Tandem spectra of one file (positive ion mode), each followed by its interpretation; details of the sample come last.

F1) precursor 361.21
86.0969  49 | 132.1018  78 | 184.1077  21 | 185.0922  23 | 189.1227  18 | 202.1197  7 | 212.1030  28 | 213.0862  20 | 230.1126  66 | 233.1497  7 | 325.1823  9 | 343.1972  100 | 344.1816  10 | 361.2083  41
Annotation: Small ions: 132.1018 C6H14NO2+, 86.0969 C5H12N+. tR 1.8 min.

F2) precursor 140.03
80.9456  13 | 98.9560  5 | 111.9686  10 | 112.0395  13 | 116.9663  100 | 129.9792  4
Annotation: Reads as inorganic or metal-containing ion. tR 1.9 min.

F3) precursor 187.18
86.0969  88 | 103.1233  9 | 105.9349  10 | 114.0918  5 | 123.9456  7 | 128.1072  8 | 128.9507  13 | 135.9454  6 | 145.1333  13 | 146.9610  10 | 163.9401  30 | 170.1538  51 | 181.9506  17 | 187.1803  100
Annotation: Small ions: 128.1072 C7H14NO+, 114.0918 C6H12NO+, 103.1233 C5H15N2+, 86.0969 C5H12N+. tR 1.9 min.

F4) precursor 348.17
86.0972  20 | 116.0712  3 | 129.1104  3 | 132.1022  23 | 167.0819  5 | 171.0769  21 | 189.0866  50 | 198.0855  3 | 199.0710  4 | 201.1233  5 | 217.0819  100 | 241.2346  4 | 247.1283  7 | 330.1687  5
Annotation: Small ions: 171.0769 C7H11N2O3+, 132.1022 C6H14NO2+, 86.0972 C5H12N+. tR 1.9 min.

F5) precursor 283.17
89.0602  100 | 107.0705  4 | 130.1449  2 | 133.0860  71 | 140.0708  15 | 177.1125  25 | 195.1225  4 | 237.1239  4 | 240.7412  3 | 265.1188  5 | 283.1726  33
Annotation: Small ions: 89.0602 C4H9O2+. tR 2.0 min.

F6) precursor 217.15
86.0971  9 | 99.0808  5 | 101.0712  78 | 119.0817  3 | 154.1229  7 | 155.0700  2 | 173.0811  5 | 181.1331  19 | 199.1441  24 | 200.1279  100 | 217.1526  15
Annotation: Small ions: 86.0971 C5H12N+. tR 2.1 min.

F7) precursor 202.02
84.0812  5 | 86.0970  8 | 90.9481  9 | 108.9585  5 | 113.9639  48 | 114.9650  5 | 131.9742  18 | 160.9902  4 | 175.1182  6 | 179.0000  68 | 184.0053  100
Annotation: Likely iron adduct ion: FeC8H15Cl+. tR 2.1 min.

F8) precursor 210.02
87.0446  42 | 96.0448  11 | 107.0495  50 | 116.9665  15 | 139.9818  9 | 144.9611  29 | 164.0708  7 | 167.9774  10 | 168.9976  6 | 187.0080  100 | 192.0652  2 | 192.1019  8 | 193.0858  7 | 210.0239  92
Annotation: Not annotated. tR 2.1 min.

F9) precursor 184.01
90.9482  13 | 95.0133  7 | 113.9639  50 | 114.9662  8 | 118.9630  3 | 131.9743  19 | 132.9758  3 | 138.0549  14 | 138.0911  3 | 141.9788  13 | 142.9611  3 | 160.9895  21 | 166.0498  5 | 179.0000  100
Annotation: Not annotated. tR 2.1 min.

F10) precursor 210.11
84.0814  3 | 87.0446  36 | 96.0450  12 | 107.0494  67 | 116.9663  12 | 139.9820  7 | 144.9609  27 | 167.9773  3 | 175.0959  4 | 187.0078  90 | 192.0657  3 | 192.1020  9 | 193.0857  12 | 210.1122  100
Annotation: Small ions: 87.0446 C4H7O2+. tR 2.1 min.

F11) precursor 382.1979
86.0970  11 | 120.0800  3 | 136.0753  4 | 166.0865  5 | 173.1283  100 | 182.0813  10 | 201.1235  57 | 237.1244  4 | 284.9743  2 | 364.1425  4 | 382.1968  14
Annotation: Small ions: 86.0970 C5H12N+. tR 2.2 min.

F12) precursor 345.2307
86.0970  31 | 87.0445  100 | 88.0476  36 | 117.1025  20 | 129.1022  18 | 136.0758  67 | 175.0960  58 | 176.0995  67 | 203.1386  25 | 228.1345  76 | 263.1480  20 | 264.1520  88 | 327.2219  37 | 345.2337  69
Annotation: Best ion formula, uncertain: C14H34NO8+. What was isolated is the M+1 isotope of that ion. tR 2.2 min.

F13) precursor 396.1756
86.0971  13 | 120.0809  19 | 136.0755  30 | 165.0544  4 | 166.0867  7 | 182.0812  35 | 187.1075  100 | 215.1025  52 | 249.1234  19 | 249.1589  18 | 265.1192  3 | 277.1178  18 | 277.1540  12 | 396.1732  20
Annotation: Small ions: 166.0867 C9H12NO2+, 136.0755 C8H10NO+, 120.0809 C8H10N+, 86.0971 C5H12N+. tR 2.2 min.

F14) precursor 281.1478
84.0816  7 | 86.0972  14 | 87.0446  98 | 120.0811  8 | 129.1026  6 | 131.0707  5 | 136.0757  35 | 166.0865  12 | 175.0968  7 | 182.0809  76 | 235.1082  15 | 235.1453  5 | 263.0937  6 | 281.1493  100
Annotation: Small ions: 136.0757 C8H10NO+, 131.0707 C6H11O3+, 129.1026 C6H13N2O+, 87.0446 C4H7O2+. tR 2.3 min.

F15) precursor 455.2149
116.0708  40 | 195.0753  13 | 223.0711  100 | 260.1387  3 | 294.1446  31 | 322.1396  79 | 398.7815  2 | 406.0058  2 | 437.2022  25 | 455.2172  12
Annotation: Small ions: 116.0708 C5H10NO2+. tR 2.3 min.

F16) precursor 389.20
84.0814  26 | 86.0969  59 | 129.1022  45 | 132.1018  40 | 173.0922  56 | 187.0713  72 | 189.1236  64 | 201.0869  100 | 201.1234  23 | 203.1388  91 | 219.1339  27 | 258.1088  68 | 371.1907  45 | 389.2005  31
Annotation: Small ions: 173.0922 C7H13N2O3+, 132.1018 C6H14NO2+, 129.1022 C6H13N2O+, 86.0969 C5H12N+, 84.0814 C5H10N+. tR 2.3 min.

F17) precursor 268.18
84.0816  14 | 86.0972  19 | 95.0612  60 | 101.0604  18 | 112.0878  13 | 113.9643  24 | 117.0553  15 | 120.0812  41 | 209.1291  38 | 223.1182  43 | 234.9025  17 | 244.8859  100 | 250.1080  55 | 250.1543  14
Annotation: Small ions: 120.0812 C8H10N+. tR 2.3 min.

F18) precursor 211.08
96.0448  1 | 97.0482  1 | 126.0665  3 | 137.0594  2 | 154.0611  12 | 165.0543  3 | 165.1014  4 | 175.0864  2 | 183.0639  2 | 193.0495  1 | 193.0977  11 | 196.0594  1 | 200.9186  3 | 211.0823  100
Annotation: Not annotated. tR 2.3 min.

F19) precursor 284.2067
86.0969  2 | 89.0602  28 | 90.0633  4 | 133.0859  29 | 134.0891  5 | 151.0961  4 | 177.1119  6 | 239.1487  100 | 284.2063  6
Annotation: Unknown. tR 2.3 min.

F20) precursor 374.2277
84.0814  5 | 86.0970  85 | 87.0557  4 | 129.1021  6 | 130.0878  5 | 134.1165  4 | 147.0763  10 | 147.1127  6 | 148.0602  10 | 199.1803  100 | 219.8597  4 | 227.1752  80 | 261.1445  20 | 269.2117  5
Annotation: Small ions: 147.1127 C6H15N2O2+, 147.0763 C5H11N2O3+, 129.1021 C6H13N2O+, 86.0970 C5H12N+, 84.0814 C5H10N+. tR 2.3 min.

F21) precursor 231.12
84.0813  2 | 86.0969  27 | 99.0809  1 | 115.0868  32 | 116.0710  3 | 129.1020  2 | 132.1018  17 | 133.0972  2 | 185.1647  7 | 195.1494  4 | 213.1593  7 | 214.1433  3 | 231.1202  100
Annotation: Small ions: 115.0868 C5H11N2O+. tR 2.3 min.

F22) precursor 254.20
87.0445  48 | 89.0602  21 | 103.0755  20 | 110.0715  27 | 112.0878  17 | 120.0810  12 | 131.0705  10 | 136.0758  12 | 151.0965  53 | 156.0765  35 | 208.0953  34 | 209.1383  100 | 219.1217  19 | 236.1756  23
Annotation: No annotation. tR 2.3 min.

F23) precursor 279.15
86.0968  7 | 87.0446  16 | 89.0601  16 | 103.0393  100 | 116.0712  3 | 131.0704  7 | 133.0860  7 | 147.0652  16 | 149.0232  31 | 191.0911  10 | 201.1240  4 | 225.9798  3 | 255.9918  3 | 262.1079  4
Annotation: Small ions: 86.0968 C5H12N+. tR 2.3 min.

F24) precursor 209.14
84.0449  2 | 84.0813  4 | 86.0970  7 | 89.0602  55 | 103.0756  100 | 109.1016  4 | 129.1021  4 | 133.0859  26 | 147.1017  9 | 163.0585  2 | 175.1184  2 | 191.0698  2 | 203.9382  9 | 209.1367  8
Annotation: Small ions: 147.1017 C7H15O3+, 103.0756 C5H11O2+, 89.0602 C4H9O2+, 86.0970 C5H12N+. tR 2.4 min.

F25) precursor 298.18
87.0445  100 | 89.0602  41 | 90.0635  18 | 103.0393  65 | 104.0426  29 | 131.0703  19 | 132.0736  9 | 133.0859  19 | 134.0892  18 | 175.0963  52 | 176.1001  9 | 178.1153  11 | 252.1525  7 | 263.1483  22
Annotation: Small ions: 89.0602 C4H9O2+, 87.0445 C4H7O2+. tR 2.4 min.

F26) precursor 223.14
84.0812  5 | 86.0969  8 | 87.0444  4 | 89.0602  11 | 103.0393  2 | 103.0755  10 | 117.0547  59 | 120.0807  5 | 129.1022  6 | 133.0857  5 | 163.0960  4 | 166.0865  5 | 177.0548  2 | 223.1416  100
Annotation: Small ions: 129.1022 C6H13N2O+, 103.0755 C5H11O2+. tR 2.4 min.

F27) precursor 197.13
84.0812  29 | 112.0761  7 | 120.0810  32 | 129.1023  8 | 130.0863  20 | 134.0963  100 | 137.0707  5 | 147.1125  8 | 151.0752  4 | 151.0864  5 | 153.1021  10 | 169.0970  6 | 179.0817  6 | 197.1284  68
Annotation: Small ions: 153.1021 C8H13N2O+, 151.0864 C8H11N2O+, 134.0963 C9H12N+, 130.0863 C6H12NO2+, 129.1023 C6H13N2O+, 120.0810 C8H10N+, 112.0761 C6H10NO+, 84.0812 C5H10N+. tR 2.4 min.

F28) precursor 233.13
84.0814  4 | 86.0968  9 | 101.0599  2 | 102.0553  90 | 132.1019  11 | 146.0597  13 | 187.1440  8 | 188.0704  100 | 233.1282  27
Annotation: Small ions: 132.1019 C6H14NO2+, 102.0553 C4H8NO2+, 86.0968 C5H12N+. tR 2.4 min.

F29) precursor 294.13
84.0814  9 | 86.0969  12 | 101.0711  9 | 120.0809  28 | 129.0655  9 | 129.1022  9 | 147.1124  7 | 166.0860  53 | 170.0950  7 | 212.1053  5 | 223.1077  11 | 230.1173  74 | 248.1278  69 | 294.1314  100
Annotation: Small ions: 147.1124 C6H15N2O2+, 129.1022 C6H13N2O+, 129.0655 C5H9N2O2+, 120.0809 C8H10N+, 101.0711 C4H9N2O+, 86.0969 C5H12N+, 84.0814 C5H10N+. tR 2.4 min.

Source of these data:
Sample origin: Homo sapiens
Instrument: Q Exactive
Study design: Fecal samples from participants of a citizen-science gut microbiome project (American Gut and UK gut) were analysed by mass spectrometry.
Sample: material: feces; method: Q Exactive
Dataset: AMG SeedGrant
